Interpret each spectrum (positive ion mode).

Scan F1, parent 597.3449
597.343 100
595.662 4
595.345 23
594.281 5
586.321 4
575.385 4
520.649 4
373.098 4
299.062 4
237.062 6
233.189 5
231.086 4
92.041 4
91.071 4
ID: Composition C30H54KO9+; not identified further. This ion alone may not settle the call. RT 722 s.

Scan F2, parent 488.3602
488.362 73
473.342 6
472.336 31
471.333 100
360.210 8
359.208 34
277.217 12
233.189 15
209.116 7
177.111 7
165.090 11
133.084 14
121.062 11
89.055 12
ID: [M+NH4]+ of C26H46O7, probably CC(C)(C)CC(C)(C)c1ccc(OCCOCCOCCOCCOCCOCCO)cc1. Likely class: Benzene and substituted derivatives. RT 722 s.
Peaks:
165.090 C10H13O2+
209.116 C12H17O3+
233.189 C16H25O+
359.208 C18H31O7+
471.333 C26H47O7+
488.362 C26H50NO7+ precursor
Possible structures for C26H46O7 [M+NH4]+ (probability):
CC(C)(C)CC(C)(C)c1ccc(OCCOCCOCCOCCOCCOCCO)cc1: 75%
other: 25%

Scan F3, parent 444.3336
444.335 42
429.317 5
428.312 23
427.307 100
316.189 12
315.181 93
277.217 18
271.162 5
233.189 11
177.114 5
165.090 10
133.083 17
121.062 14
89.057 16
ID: [M+NH4]+ of C24H42O6, probably CC(C)(C)CC(C)(C)c1ccc(OCCOCCOCCOCCOCCO)cc1. Likely class: Benzene and substituted derivatives. RT 723 s.
Peaks:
165.090 C10H13O2+
233.189 C16H25O+
315.181 C16H27O6+
427.307 C24H43O6+
Possible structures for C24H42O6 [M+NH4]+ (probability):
CC(C)(C)CC(C)(C)c1ccc(OCCOCCOCCOCCOCCO)cc1: 74%
CCCCCC(C)(C)c1ccc(OCCOCCOCCOCCOCCO)cc1: 5%
other: 21%

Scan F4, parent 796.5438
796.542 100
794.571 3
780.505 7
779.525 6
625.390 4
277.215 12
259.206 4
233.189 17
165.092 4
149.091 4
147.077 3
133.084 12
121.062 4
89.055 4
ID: Composition C40H78NO14+; not identified further. A better scan would help confirm this. RT 723 s.
Peaks:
233.189 C16H25O+
259.206 C18H27O+
277.215 C18H29O2+
780.505 C39H74NO14+
796.542 C40H78NO14+ precursor

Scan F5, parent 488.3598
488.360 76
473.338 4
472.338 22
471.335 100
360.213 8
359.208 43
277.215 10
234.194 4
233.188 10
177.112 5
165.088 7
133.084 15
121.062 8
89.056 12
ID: Composition C26H50NO7+; not identified further. A better scan would help confirm this. RT 723 s.

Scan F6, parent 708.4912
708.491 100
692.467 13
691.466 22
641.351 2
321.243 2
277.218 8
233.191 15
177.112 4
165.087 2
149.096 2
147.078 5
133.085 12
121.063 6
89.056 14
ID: [M+NH4]+ of C36H66O12; best candidate, uncertain: Octoxynol-11, CC(C)(C)CC(C)(C)c1ccc(OCCOCCOCCOCCOCCOCCOCCOCCOCCOCCOCCO)cc1. RT 723 s.
Peaks:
121.063 C8H9O+
133.085 C6H13O3+
149.096 C10H13O+
177.112 C8H17O4+
233.191 C16H25O+
277.218 C18H29O2+
321.243 C20H33O3+
691.466 C36H67O12+
708.491 C36H70NO12+ precursor
Possible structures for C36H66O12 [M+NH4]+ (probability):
Octoxynol-11, CC(C)(C)CC(C)(C)c1ccc(OCCOCCOCCOCCOCCOCCOCCOCCOCCOCCOCCO)cc1: 51%
CCCCCCCCc1ccc(OCCOCCOCCOCCOCCOCCOCCOCCOCCOCCOCCO)cc1: 11%
other: 38%

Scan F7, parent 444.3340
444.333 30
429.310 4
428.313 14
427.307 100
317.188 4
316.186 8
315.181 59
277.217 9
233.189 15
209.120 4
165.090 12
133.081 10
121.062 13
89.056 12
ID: [M+NH4]+ of C24H42O6, probably CC(C)(C)CC(C)(C)c1ccc(OCCOCCOCCOCCOCCO)cc1. Likely class: Benzene and substituted derivatives. RT 724 s.
Peaks:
165.090 C10H13O2+
233.189 C16H25O+
315.181 C16H27O6+
427.307 C24H43O6+
444.333 C24H46NO6+ precursor
Possible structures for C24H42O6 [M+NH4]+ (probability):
CC(C)(C)CC(C)(C)c1ccc(OCCOCCOCCOCCOCCO)cc1: 74%
CCCCCC(C)(C)c1ccc(OCCOCCOCCOCCOCCO)cc1: 5%
other: 21%

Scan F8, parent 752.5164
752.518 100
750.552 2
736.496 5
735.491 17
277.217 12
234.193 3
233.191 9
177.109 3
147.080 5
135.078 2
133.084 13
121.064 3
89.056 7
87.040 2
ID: Tentatively CC(C)(C)CC(C)(C)c1ccc(OCCOCCOCCOCCOCCOCCOCCOCCOCCOCCOCCOCCO)cc1 or a related isomer (C38H70O13, [M+NH4]+). RT 724 s.
Peaks:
121.064 C8H9O+
147.080 C10H11O+
233.191 C16H25O+
277.217 C18H29O2+
735.491 C38H71O13+
752.518 C38H74NO13+ precursor
Possible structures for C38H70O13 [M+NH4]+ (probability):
CC(C)(C)CC(C)(C)c1ccc(OCCOCCOCCOCCOCCOCCOCCOCCOCCOCCOCCOCCO)cc1: 46%
CCCCCCCCc1ccc(OCCOCCOCCOCCOCCOCCOCCOCCOCCOCCOCCOCCO)cc1: 12%
other: 42%

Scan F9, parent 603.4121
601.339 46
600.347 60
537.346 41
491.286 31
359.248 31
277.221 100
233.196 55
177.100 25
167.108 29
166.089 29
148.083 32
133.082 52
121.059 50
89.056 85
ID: Ion formula probably C32H59O10+. A better scan would help confirm this. Much of the strong signal is not assigned to this ion. RT 726 s.

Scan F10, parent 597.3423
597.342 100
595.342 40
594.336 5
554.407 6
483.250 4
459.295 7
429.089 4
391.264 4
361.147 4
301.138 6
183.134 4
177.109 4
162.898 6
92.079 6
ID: Ion formula probably C30H54KO9+. This ion alone may not settle the call. RT 727 s.

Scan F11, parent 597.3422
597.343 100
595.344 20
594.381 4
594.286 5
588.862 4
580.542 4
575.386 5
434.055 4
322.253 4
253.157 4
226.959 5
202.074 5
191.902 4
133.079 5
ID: Ion formula probably C30H54KO9+. This ion alone may not settle the call. RT 728 s.

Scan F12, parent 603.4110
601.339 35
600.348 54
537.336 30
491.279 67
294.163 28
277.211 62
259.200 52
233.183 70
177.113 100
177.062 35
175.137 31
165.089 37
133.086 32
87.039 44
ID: Ion formula probably C32H59O10+. A better scan would help confirm this. Much of the strong signal is not assigned to this ion. RT 729 s.

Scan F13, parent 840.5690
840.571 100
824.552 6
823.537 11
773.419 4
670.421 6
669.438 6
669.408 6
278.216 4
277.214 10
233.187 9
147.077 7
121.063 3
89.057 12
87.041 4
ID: Composition C42H82NO15+; not identified further. A better scan would help confirm this. RT 730 s.

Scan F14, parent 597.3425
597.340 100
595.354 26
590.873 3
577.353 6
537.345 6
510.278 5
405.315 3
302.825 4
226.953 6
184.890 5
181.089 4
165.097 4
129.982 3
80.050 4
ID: Ion formula probably C30H54KO9+. This ion alone may not settle the call. RT 730 s.

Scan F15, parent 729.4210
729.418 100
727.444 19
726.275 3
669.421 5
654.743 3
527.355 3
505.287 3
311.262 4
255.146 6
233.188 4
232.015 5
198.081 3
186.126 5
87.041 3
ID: Ion formula probably C36H66KO12+. This ion alone may not settle the call. RT 734 s.

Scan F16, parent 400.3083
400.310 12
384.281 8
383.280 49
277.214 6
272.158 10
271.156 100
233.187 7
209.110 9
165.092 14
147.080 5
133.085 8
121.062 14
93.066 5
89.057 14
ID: Ion formula probably C22H42NO5+. A better scan would help confirm this. RT 734 s.

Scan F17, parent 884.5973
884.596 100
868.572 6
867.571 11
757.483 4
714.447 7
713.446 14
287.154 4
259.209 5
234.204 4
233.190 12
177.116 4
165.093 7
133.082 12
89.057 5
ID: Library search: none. Formula: undetermined. Losses from the precursor: NH3 to 867.571. RT 735 s.

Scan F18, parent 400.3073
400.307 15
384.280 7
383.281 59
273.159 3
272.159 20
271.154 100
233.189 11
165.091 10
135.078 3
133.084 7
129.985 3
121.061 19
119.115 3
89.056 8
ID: Ion formula probably C22H42NO5+. A better scan would help confirm this. RT 735 s.
Peaks:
165.091 C10H13O2+
271.154 C14H23O5+
383.281 C22H39O5+
400.307 C22H42NO5+ precursor

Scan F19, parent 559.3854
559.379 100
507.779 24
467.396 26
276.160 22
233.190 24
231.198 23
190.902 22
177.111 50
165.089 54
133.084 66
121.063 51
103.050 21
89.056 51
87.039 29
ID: Ion formula probably C30H55O9+. A better scan would help confirm this. Much of the strong signal is not assigned to this ion. RT 737 s.

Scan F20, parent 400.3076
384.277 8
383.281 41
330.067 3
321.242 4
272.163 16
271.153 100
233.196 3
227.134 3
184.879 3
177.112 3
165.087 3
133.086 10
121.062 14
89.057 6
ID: [M+NH4]+ of C22H38O5; best candidate, uncertain: Triton X-45(n=4), CC(C)(C)CC(C)(C)c1ccc(OCCOCCOCCOCCO)cc1. Likely class: Benzene and substituted derivatives. RT 737 s.
Peaks:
271.153 C14H23O5+
383.281 C22H39O5+
Possible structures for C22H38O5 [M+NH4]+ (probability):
Triton X-45(n=4), CC(C)(C)CC(C)(C)c1ccc(OCCOCCOCCOCCO)cc1: 65%
CCCCCC(C)(C)c1ccc(OCCOCCOCCOCCO)cc1: 3%
other: 32%

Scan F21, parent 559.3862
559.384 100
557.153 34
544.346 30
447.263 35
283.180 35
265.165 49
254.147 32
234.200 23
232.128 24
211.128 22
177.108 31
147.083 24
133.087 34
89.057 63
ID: Ion formula probably C30H55O9+. A better scan would help confirm this. Much of the strong signal is not assigned to this ion. RT 738 s.

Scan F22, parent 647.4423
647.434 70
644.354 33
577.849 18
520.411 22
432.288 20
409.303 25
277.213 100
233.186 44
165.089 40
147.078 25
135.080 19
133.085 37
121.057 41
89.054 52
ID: Ion formula probably C34H63O11+. A better scan would help confirm this. Much of the strong signal is not assigned to this ion. RT 738 s.

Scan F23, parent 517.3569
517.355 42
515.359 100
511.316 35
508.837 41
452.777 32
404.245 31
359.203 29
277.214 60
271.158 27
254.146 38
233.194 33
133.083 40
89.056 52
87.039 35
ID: Ion formula probably C31H49O6+. A better scan would help confirm this. Much of the strong signal is not assigned to this ion. RT 739 s.

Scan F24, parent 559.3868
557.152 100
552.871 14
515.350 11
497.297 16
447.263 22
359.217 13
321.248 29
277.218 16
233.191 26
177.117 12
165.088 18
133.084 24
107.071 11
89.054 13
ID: Ion formula probably C30H55O9+. A better scan would help confirm this. Much of the strong signal is not assigned to this ion. RT 739 s.

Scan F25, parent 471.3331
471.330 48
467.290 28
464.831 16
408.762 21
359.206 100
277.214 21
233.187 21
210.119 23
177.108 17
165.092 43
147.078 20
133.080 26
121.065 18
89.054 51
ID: Ion formula probably C26H47O7+. A better scan would help confirm this. Much of the strong signal is not assigned to this ion. RT 740 s.

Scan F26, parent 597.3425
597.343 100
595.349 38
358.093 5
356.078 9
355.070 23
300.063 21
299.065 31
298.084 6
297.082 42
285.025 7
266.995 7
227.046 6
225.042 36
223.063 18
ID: Reads as siloxane background ion. RT 742 s.

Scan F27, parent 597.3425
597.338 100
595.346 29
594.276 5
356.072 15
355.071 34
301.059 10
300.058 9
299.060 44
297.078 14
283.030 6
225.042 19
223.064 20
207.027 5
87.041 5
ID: Reads as siloxane background ion. RT 744 s.

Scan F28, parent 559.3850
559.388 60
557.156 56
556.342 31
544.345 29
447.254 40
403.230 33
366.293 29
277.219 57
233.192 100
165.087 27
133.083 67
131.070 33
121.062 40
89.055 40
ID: Ion formula probably C30H55O9+. A better scan would help confirm this. Much of the strong signal is not assigned to this ion. RT 744 s.

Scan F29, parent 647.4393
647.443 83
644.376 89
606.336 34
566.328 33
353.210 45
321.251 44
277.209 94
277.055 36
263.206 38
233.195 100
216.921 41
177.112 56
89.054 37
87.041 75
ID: Ion formula probably C34H63O11+. A better scan would help confirm this. Much of the strong signal is not assigned to this ion. RT 744 s.

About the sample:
Species: Citrus sinensis
Acquired on: maXis 4G
Study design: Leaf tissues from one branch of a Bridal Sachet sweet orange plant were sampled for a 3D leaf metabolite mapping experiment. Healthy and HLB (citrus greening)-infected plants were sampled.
Extract: ethanol (100%)
Material: leaf
Data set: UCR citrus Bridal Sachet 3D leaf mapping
